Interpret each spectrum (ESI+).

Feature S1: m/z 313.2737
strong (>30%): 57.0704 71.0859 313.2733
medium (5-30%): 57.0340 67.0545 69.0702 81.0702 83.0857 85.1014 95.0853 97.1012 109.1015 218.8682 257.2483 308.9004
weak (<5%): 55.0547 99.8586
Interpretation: Probably MG 16:0, C19H38O4, as [M+H-H2O]+. RT = 7.6 min.
Peak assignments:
  55.0547 C4H7+
  57.0340 C3H5O+
  57.0704 C4H9+
  67.0545 C5H7+
  69.0702 C5H9+
  71.0859 C5H11+
  81.0702 C6H9+
  83.0857 C6H11+
  85.1014 C6H13+
  95.0853 C7H11+
  97.1012 C7H13+
  109.1015 C8H13+
  257.2483 C16H33O2+
  313.2733 C19H37O3+ precursor

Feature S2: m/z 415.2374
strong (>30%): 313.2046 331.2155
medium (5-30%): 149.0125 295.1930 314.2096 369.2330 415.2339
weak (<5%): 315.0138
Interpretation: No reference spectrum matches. Tentative formulas, best first: C19H35N4O4S+, score 0.35. RT = 7.6 min

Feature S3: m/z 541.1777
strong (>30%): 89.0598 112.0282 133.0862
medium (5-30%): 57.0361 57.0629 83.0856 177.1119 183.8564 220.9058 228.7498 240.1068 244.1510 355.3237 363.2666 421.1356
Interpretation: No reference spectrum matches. No formula scored well. By mass alone: 133.0862 C6H13O3+, 89.0598 C4H9O2+, 83.0856 C6H11+. RT = 7.8 min

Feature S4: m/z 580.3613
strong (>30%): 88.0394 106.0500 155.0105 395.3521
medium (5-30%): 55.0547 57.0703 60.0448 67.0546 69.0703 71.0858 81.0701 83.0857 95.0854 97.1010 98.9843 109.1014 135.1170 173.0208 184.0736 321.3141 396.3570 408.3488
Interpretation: A weak lead: LPS 22:1, C28H54NO9P, [M+H]+. RT = 7.8 min.
Peak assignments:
  55.0547 C4H7+
  57.0703 C4H9+
  60.0448 C2H6NO+
  67.0546 C5H7+
  69.0703 C5H9+
  71.0858 C5H11+
  81.0701 C6H9+
  83.0857 C6H11+
  88.0394 C3H6NO2+
  95.0854 C7H11+
  97.1010 C7H13+
  98.9843 H4O4P+
  106.0500 C3H8NO3+
  109.1014 C8H13+
  135.1170 C10H15+
  155.0105 C3H8O5P+
  173.0208 C3H10O6P+
  184.0736 C5H15NO4P+
  321.3141 C22H41O+
  395.3521 C25H47O3+
  408.3488 C25H46NO3+

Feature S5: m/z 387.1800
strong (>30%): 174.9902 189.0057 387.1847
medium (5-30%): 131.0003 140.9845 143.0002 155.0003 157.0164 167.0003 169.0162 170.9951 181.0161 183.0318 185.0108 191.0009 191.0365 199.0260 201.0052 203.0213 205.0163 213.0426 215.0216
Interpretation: Reads as metal adduct ion. RT = 7.9 min

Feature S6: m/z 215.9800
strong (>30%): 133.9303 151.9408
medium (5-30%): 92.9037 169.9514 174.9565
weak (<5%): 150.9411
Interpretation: Reads as inorganic or metal-containing ion. RT = 8.2 min

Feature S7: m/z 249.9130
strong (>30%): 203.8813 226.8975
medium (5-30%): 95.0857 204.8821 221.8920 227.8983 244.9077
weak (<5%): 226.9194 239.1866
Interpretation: Reads as inorganic or metal-containing ion. RT = 8.3 min

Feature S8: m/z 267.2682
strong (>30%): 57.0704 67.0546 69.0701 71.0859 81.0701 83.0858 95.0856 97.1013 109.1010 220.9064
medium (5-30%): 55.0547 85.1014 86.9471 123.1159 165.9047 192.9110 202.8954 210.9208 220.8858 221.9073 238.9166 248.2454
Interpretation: The ion is C18H35O+. Likely class: Fatty Acyls. RT = 8.4 min.
Peak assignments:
  55.0547 C4H7+
  57.0704 C4H9+
  67.0546 C5H7+
  69.0701 C5H9+
  71.0859 C5H11+
  81.0701 C6H9+
  83.0858 C6H11+
  85.1014 C6H13+
  95.0856 C7H11+
  97.1013 C7H13+
  109.1010 C8H13+

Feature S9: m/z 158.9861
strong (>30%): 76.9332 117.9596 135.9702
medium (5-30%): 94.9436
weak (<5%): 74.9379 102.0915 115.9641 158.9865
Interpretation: Reads as inorganic or metal-containing ion. RT = 8.9 min

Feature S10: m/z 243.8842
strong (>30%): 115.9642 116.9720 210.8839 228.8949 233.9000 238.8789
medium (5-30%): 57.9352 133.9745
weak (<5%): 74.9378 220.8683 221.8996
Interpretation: Reads as inorganic or metal-containing ion. RT = 8.9 min

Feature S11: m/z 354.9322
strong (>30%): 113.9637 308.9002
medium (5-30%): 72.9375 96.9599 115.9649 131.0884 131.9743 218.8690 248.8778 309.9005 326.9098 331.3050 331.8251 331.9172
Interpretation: Reads as inorganic or metal-containing ion. RT = 9.0 min

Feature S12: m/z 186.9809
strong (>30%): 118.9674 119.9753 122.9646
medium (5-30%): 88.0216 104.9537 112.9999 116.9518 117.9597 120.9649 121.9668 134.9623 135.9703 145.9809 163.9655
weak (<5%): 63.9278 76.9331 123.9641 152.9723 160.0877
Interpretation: Reads as inorganic or metal-containing ion. RT = 9.0 min

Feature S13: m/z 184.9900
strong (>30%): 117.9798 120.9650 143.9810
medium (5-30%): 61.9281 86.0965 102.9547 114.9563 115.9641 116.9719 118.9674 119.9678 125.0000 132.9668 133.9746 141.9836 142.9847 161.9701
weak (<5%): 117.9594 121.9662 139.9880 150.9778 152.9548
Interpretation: Reads as inorganic or metal-containing ion. RT = 9.0 min

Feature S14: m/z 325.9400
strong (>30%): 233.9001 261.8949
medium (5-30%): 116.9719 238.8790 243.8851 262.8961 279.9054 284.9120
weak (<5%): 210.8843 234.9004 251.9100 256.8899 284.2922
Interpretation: Reads as inorganic or metal-containing ion. RT = 9.1 min

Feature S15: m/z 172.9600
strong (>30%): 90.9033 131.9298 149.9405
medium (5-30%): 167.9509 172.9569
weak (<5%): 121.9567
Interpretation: Reads as inorganic or metal-containing ion. RT = 9.1 min

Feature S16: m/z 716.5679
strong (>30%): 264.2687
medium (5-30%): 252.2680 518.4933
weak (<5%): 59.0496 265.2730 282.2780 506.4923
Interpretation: Probably HexCer 34:1;O3, C40H77NO9, as [M+H]+. RT = 9.5 min.
Peak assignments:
  252.2680 C17H34N+
  264.2687 C18H34N+
  506.4923 C33H64NO2+
  518.4933 C34H64NO2+

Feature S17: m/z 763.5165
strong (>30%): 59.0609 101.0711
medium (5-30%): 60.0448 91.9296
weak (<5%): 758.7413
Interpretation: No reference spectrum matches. No formula scored well. By mass alone: 101.0711 C4H9N2O+, 60.0448 C2H6NO+, 59.0609 C2H7N2+. RT = 10.5 min

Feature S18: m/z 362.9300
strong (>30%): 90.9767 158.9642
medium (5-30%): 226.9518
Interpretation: Reads as salt cluster ion (C2H9O10SNa6+). RT = 11.8 min

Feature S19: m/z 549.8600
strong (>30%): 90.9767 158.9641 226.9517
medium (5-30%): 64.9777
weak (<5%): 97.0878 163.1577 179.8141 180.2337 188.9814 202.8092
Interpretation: Reads as inorganic or metal-containing ion. RT = 11.8 min

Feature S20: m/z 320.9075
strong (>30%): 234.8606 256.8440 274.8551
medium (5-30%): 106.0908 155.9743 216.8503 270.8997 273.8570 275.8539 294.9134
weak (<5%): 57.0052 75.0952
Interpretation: Reads as inorganic or metal-containing ion. RT = 11.8 min

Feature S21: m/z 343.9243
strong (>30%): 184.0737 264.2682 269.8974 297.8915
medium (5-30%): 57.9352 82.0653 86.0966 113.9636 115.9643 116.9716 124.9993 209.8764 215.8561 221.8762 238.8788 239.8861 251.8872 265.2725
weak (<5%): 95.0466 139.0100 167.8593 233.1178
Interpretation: Reads as inorganic or metal-containing ion. RT = 11.9 min

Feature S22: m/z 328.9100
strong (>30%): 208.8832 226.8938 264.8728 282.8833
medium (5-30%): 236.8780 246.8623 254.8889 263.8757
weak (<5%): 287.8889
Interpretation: Reads as inorganic or metal-containing ion. RT = 11.9 min

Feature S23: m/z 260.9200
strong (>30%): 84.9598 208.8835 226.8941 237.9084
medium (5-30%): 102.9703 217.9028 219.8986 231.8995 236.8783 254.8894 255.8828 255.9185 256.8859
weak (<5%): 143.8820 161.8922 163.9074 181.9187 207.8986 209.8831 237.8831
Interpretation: Reads as inorganic or metal-containing ion. RT = 12.0 min

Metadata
Species: Mus musculus
Acquired on: Q Exactive
Sample: material: colon; extract: methanol-water (1:1); method: reverse phase C18, positive ESI, Q Exactive
Study: ABX 3D Mouse Plates 1-16
Tags: 3DMouse
